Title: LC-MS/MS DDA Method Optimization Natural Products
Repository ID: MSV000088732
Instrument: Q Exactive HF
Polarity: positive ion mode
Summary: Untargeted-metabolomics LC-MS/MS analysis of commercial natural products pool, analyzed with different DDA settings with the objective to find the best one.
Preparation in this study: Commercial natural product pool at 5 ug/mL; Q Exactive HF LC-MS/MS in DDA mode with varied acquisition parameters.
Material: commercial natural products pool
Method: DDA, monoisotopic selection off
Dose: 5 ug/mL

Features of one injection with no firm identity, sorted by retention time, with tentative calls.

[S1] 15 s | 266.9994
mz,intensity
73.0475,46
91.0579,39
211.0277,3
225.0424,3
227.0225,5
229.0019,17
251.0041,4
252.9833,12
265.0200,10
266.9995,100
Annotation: Likely metal adduct ion. Confidence 0.59.

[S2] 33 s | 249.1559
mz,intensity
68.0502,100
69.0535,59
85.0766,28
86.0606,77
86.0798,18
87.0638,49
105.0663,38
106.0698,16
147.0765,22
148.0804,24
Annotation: Tentatively Negamycin, CN(CC(=O)O)NC(=O)CC(N)CC(O)CN (C9H20N4O4, [M+H]+). Confidence 0.67.
Assigned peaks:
147.0765 C5H11N2O3+
105.0663 C3H9N2O2+
86.0606 C4H8NO+
85.0766 C4H9N2+
68.0502 C4H6N+
Possible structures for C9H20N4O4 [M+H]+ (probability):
Negamycin, CN(CC(=O)O)NC(=O)CC(N)CC(O)CN 0.67
other 0.33

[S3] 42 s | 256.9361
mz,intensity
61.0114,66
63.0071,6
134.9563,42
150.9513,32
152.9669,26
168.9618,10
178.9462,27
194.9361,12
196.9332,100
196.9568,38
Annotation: Likely inorganic or metal-containing ion. Confidence 0.80.

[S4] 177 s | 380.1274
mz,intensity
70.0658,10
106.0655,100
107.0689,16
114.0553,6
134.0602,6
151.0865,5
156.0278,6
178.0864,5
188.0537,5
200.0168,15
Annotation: Ion formula probably C17H22N3O5S+. Confidence 0.53.
Assigned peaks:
200.0168 C11H6NOS+
188.0537 C11H10NS+
178.0864 C10H12NO2+
151.0865 C8H11N2O+
134.0602 C8H8NO+
114.0553 C5H8NO2+
106.0655 C7H8N+
70.0658 C4H8N+

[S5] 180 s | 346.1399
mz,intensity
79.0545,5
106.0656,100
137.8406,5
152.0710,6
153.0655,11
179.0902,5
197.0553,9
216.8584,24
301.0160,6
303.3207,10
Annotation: Ion formula probably C17H20N3O5+. Confidence 0.81.
Assigned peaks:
197.0553 C8H9N2O4+
153.0655 C7H9N2O2+
152.0710 C8H10NO2+
106.0656 C7H8N+
79.0545 C6H7+

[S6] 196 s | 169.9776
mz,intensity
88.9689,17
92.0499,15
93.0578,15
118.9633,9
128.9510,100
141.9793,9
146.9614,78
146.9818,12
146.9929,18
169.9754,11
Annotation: Likely inorganic or metal-containing ion. Confidence 0.80.

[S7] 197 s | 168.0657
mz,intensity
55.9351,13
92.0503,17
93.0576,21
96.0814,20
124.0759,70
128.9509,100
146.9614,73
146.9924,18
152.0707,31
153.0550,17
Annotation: Ion formula probably C8H10NO3+. May be an in-source fragment. Some main peaks are unassigned, so the spectrum may be mixed.

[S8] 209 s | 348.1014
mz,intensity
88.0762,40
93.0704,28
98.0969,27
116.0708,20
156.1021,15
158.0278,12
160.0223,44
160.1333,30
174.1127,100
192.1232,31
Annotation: Likely formula C16H17N3O4S ([M+H]+, ion C16H18N3O4S+). Likely class: Lactams. This scan alone may not settle the call. Confidence 0.93.
Assigned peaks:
160.0223 C9H6NS+
158.0278 C6H8NO2S+
156.1021 C8H14NO2+
116.0708 C5H10NO2+
98.0969 C6H12N+
93.0704 C7H9+
88.0762 C4H10NO+

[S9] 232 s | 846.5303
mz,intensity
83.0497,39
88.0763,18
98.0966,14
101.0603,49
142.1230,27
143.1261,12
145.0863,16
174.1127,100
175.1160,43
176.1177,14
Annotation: Ion formula probably C42H76N3O14+. This ion alone may not settle the call. Confidence 0.73.
Assigned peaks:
174.1127 C8H16NO3+
145.0863 C7H13O3+
142.1230 C8H16NO+
101.0603 C5H9O2+
98.0966 C6H12N+
88.0763 C4H10NO+
83.0497 C5H7O+

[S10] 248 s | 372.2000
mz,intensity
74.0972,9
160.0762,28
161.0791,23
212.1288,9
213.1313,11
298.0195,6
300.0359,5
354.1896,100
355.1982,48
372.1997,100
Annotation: Ion formula probably C21H27N2O4+. What was isolated is the M+1 isotope of that ion.

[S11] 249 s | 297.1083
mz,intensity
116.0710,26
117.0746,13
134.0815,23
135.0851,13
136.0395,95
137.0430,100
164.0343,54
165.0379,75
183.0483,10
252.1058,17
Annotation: The ion is C13H17N2O6+.

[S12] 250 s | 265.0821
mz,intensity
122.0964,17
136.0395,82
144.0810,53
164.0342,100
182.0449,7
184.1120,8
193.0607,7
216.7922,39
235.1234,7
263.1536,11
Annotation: Ion formula probably C12H13N2O5+. Confidence 0.84.
Assigned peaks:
193.0607 C9H9N2O3+ (C3H4O2 lost)
182.0449 C8H8NO4+ (C4H5NO lost)
164.0342 C8H6NO3+
144.0810 C10H10N+
136.0395 C7H6NO2+

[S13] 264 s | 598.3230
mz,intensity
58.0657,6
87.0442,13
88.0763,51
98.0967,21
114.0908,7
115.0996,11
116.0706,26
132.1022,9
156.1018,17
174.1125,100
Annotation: [M+H]+ of C30H47NO11; a weak lead is COC1C(OC(C)=O)CC(=O)OC(C)CC=CC=CC(=O)C(C)CC(CC=O)C1OC1OC(C)C(O)C(N(C)C)C1O or something close to it. Confidence 0.52.
Assigned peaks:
174.1125 C8H16NO3+
156.1018 C8H14NO2+
132.1022 C6H14NO2+
116.0706 C5H10NO2+
114.0908 C6H12NO+
98.0967 C6H12N+
88.0763 C4H10NO+
87.0442 C4H7O2+
58.0657 C3H8N+
Possible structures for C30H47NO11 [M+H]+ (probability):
COC1C(OC(C)=O)CC(=O)OC(C)CC=CC=CC(=O)C(C)CC(CC=O)C1OC1OC(C)C(O)C(N(C)C)C1O 0.41
other 0.59

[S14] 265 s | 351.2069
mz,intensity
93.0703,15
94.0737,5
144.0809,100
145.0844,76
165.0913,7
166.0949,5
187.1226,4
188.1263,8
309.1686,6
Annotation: Ion formula probably C22H27N2O2+. Confidence 0.73.
Assigned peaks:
187.1226 C12H15N2+
165.0913 C10H13O2+
144.0809 C10H10N+
93.0703 C7H9+

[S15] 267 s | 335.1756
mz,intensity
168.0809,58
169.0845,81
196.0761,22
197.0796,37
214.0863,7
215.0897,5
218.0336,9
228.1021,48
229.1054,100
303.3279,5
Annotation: The ion is C21H23N2O2+. Some main peaks are unassigned, so the spectrum may be mixed.

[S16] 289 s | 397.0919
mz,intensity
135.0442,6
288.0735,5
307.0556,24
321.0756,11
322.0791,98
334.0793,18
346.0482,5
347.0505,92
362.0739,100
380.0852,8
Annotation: The ion is C21H17O8+. This scan alone may not settle the call. Some main peaks are unassigned, so the spectrum may be mixed.

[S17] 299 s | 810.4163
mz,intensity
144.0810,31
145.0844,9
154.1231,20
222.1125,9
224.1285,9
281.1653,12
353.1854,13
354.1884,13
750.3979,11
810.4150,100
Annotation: [M+H]+ of C46H56N4O9; a weak lead is Leurosine, CCC12CN3CCc4c([nH]c5ccccc45)C(C(=O)OC)(c4cc5c(cc4OC)N(C)C4C(O)(C(=O)OC)C(OC(C)=O)C6(CC)C=CCN7CCC54C76)CC(C3)C1O2 or something close to it. What was isolated is the M+1 isotope of that ion. Confidence 0.51.

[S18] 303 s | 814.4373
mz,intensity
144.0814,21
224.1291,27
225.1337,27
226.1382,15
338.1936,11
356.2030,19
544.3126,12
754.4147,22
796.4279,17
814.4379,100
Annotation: Mass differences fit H2O to 796.4279. Small ions: 144.0814 C10H10N+. Formula: undetermined. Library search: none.

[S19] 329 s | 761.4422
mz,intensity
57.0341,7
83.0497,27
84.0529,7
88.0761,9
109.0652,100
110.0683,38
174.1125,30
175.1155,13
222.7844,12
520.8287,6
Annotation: Small ions: 174.1125 C8H16NO3+, 109.0652 C7H9O+, 88.0761 C4H10NO+, 83.0497 C5H7O+. Formula: undetermined. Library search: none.

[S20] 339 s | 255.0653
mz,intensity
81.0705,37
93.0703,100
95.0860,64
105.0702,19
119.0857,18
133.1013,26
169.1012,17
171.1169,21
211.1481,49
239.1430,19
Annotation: Ion formula probably C15H11O4+.

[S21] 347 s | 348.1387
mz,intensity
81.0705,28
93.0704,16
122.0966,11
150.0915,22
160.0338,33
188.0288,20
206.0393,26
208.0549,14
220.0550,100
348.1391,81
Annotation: Ion formula probably C16H25ClNO5+. What was isolated is the M+2 isotope of that ion.

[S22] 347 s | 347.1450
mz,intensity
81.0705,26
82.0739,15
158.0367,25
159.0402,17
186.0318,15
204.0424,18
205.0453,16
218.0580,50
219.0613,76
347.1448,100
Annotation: Ion formula probably C16H25ClNO5+. What was isolated is the M+1 isotope of that ion.

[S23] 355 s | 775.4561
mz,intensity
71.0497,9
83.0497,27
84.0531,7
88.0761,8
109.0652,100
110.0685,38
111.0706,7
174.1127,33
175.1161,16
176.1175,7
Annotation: Ion formula probably C38H67N2O14+. Confidence 0.67.
Assigned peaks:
174.1127 C8H16NO3+
109.0652 C7H9O+
88.0761 C4H10NO+
83.0497 C5H7O+
71.0497 C4H7O+
Possible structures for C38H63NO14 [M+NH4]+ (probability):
Leucomycin A7, CCC(=O)OC1C(C)OC(OC2C(C)OC(OC3C(CC=O)CC(C)C(O)C=CC=CCC(C)OC(=O)CC(O)C3OC)C(O)C2N(C)C)CC1(C)O 0.09
CCCC(=O)OC1C(C)OC(OC2C(C)OC(OC3C(CC=O)CC(C)C(O)C=CC=CCC(C)OC(=O)CC(O)C3O)C(O)C2N(C)C)CC1(C)O (in silico) 0.04
other 0.87

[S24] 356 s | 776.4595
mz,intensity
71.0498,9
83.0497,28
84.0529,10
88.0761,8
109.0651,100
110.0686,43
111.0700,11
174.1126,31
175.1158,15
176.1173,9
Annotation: Small ions: 174.1126 C8H16NO3+, 109.0651 C7H9O+, 88.0761 C4H10NO+, 83.0497 C5H7O+, 71.0498 C4H7O+. Formula: undetermined. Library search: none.

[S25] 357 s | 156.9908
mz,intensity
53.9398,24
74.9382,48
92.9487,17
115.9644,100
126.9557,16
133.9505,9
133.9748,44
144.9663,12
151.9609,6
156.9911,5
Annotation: Likely inorganic or metal-containing ion. Confidence 0.80.

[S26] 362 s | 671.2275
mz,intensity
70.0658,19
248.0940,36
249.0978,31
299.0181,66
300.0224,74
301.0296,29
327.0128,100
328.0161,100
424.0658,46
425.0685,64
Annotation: [M+H]+ of C32H40BrN5O6; a weak lead is CC(C)CC1C(=O)N2CCCC2C2(OO)OC(NC(=O)C3C=C4c5cccc6[nH]c(Br)c(c56)CC4N(C)C3)(C(C)C)C(=O)N12 or something close to it. Likely class: Ergoline and derivatives. What was isolated is the M+1 isotope of that ion. Confidence 0.51.

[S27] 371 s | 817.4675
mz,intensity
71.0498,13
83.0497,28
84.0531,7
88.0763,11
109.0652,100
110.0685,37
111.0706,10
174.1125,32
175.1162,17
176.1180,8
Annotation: Small ions: 174.1125 C8H16NO3+, 109.0652 C7H9O+, 88.0763 C4H10NO+, 83.0497 C5H7O+, 71.0498 C4H7O+. Formula: undetermined. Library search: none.

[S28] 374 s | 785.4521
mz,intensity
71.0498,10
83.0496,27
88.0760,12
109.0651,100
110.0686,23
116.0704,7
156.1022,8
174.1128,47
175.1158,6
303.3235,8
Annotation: [M+H]+ of C40H65NO14; probably Niddamycin B, COC1C(O)CC(=O)OC(C)CC=CC=CC(=O)C(C)CC(CC=O)C1OC1OC(C)C(OC2CC(C)(O)C(OC(=O)CC(C)C)C(C)O2)C(N(C)C)C1O or a near isomer. What was isolated is the M+1 isotope of that ion. Confidence 0.88.

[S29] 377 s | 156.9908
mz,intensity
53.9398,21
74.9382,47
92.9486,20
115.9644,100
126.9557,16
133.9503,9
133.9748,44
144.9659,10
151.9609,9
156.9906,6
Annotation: Likely inorganic or metal-containing ion. Confidence 0.80.

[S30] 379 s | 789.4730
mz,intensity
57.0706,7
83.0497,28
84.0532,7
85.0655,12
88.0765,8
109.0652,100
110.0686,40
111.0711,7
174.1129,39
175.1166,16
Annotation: Small ions: 174.1129 C8H16NO3+, 109.0652 C7H9O+, 83.0497 C5H7O+. Formula: undetermined. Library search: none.

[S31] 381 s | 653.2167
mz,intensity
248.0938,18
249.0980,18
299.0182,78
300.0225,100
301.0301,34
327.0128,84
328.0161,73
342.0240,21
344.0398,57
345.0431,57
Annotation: Likely formula C32H38BrN5O5 ([M+H]+, ion C32H39BrN5O5+). What was isolated is the M+1 isotope of that ion. Confidence 0.72.

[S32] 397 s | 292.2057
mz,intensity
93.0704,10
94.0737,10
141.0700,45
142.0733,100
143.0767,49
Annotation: The ion is C21H26N+. This scan alone may not settle the call. Some main peaks are unassigned, so the spectrum may be mixed.

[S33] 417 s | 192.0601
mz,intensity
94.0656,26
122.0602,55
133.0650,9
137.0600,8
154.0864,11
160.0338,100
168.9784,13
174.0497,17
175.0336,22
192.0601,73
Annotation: Ion formula probably C8H13ClNO2+. What was isolated is the M+2 isotope of that ion.

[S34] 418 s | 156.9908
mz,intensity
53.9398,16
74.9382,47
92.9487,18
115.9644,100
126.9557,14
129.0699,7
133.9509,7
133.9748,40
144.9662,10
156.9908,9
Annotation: Likely inorganic or metal-containing ion. Confidence 0.80.
